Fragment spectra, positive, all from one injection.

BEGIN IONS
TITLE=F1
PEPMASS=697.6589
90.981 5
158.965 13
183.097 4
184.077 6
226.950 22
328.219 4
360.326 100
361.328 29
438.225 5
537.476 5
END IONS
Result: The ion is C44H86N2NaO2+. A better scan would help confirm this. RT = 6.5 min

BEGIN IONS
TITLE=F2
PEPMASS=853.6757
104.113 8
158.966 6
174.953 7
184.074 13
208.012 7
242.935 12
264.929 12
289.249 6
305.978 11
306.971 9
310.925 17
336.921 6
378.915 43
441.231 8
446.898 16
448.325 8
582.880 8
592.809 8
599.502 8
662.608 6
668.590 11
670.611 77
671.615 37
672.624 13
711.669 7
790.534 8
790.573 8
791.242 8
793.601 6
794.603 100 C44H86NNaO7P+ loss of C3H9N
795.538 6
795.601 46 C43H85N2NaO7P+ loss of C4H10
796.613 14
797.621 8
850.682 8
853.676 65 C47H95N2NaO7P+ (precursor)
END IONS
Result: Likely the lipid SM 42:1;O3 (C47H95N2O7P, [M+Na]+). RT = 6.6 min

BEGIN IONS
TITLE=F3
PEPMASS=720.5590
86.097 4 C5H12N+
123.117 5 C9H15+
158.965 11
174.948 5
184.074 100 C5H15NO4P+
185.077 9
200.952 10
203.120 5
216.068 6
226.948 13
242.941 10
288.927 6
309.168 6
310.932 8
311.930 5
338.057 4
368.947 5
375.216 5
378.918 22
379.245 4
394.881 4
408.286 4 C20H43NO5P+
416.289 6
446.891 8
457.077 4
488.819 5
576.788 5
577.507 5
578.531 4
579.547 9
637.066 4
641.333 5
666.481 5
674.894 8
681.361 5
720.553 6 C39H79NO8P+ (precursor)
END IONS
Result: The ion is C39H79NO8P+. A better scan would help confirm this. RT = 6.4 min

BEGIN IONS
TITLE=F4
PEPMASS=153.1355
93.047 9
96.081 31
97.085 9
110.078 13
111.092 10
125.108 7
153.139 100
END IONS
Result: Unassigned. RT = 6.4 min

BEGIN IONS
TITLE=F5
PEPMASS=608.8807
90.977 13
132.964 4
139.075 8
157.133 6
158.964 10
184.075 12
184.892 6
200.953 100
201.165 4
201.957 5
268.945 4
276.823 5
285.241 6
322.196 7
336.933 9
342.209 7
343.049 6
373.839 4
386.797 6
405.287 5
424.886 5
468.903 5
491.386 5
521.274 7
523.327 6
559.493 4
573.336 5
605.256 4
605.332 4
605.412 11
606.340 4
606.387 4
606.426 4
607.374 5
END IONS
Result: Reads as inorganic or metal-containing ion. A better scan would help confirm this. RT = 6.5 min

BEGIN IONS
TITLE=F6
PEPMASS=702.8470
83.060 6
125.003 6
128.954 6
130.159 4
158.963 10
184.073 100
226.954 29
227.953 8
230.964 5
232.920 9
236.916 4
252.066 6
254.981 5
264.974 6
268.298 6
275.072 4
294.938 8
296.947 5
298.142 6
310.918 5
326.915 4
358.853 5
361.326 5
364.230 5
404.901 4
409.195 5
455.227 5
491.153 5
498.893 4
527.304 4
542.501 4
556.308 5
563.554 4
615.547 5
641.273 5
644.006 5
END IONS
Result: Ranked ion formulas (unconfirmed): C14H15BrCl2KN2O19+ (score 0.64, explains 69%). Top candidate: [M+K]+ of C14H15BrCl2N2O19. If C14H15BrCl2KN2O19+: assigned ions: 275.072 C6H15N2O10+, 232.920 C5H2BrN2O4+, 83.060 C4H7N2+. RT = 6.3 min

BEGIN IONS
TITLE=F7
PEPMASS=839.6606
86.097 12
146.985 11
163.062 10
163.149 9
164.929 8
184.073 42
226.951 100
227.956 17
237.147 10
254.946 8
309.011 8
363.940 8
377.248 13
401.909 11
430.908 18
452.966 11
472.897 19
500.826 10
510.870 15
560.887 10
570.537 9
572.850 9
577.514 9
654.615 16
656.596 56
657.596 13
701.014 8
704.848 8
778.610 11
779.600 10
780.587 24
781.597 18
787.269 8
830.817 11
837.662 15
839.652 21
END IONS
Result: Ion formula probably C48H92N2O7P+. A better scan would help confirm this. RT = 6.4 min

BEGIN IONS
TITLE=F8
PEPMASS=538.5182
95.085 7 C7H11+
107.050 7
109.104 6
111.115 5
125.001 6
127.076 6 C7H11O2+
128.950 7
135.116 6 C10H15+
176.142 7 C12H18N+
184.887 6
194.121 5
200.951 76
226.951 8
249.909 8
252.270 21 C17H34N+
253.258 7
256.259 17
264.269 100 C18H34N+
265.269 24
268.937 5
275.025 7
275.186 6
283.261 18
284.279 5
286.840 9
300.228 8
311.161 6
311.295 21 C20H39O2+
352.842 6
365.102 7
376.257 6
490.308 6
497.282 8
520.490 6
535.429 5
END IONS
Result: Likely formula C34H67NO3 ([M+H]+, ion C34H68NO3+). Class: Sphingolipids. RT = 6.6 min

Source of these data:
Acquired on: maXis
Preparation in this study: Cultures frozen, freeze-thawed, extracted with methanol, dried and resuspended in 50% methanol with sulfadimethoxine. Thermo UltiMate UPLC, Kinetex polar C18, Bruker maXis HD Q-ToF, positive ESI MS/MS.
Run details: extract: methanol; medium: fecal culture medium with bile salts; run type: medium control; strain: Prevotella nigrescens F0103; method: polar C18 reverse phase, positive ESI, maXis Q-ToF; time: 72 h anaerobic incubation
Dataset: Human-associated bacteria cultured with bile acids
